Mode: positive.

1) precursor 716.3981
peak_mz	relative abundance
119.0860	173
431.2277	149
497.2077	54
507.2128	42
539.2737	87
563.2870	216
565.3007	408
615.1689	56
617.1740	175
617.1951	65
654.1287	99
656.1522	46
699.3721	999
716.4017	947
Losses from the precursor: NH3 to 699.3721. Low-mass fragments fit 119.0860 C9H11+. Tentative formulas, best first: C46H52F2N3O2+ (68% of fragment height). RT 250 s.

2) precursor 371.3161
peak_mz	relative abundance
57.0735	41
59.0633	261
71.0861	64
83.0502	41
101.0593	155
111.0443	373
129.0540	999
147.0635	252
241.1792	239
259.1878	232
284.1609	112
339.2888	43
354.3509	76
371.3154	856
Tentative composition C22H43O4+. This scan alone may not settle the call. RT 251 s.

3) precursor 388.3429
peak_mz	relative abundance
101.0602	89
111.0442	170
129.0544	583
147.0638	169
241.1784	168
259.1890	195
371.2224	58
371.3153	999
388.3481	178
Fragment formulas: 371.3153 C22H43O4+, 259.1890 C14H27O4+, 129.0544 C6H9O3+. [M+NH4]+ of C22H42O4, probably Di(2-ethylhexyl) adipate, CCCCC(CC)COC(=O)CCCCC(=O)OCC(CC)CCCC. RT 251 s.
Possible structures for C22H42O4 [M+NH4]+ (probability): Di(2-ethylhexyl) adipate, CCCCC(CC)COC(=O)CCCCC(=O)OCC(CC)CCCC: 85% | Dioctyl adipate, CCCCCCCCOC(=O)CCCCC(=O)OCCCCCCCC: 7% | something else: 8%

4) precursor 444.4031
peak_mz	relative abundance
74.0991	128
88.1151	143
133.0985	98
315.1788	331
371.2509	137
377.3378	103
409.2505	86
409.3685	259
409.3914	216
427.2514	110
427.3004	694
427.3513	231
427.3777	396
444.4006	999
Losses from the precursor: NH3 to 427.3777, H2O + NH3 to 409.3685. RT 252 s.

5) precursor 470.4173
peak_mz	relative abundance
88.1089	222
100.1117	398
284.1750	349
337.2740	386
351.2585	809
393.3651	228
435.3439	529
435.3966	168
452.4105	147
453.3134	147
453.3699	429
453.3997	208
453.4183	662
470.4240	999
Low-mass fragments fit 100.1117 C6H14N+. RT 252 s.

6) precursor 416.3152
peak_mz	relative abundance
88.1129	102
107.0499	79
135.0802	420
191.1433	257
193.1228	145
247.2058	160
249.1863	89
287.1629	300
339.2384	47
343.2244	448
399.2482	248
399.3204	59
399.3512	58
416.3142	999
Tentative composition C26H42NO3+. This scan alone may not settle the call. RT 255 s.

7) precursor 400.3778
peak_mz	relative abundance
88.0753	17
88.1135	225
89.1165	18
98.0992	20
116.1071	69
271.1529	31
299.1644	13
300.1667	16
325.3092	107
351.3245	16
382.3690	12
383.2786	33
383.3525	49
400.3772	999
Losses from the precursor: NH3 to 383.3525. Main product ions: 383.3525 C24H47O3+, 382.3690 C24H48NO2+, 351.3245 C23H43O2+, 325.3092 C21H41O2+, 116.1071 C6H14NO+, 88.0753 C4H10NO+. Likely formula C24H49NO3 ([M+H]+, ion C24H50NO3+). RT 263 s.

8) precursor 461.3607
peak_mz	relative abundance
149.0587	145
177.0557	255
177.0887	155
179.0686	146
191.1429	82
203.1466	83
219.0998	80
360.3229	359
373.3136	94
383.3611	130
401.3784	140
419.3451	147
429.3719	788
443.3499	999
Losses from the precursor: H2O to 443.3499. Peaks explained: 443.3499 C29H47O3+, 191.1429 C13H19O+, 149.0587 C9H9O2+. Tentative composition C29H49O4+. RT 269 s.

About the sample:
Sample origin: Homo sapiens
Run details: method: positive mode; clinical group: control (non-SIDS death); material: postmortem serum
Data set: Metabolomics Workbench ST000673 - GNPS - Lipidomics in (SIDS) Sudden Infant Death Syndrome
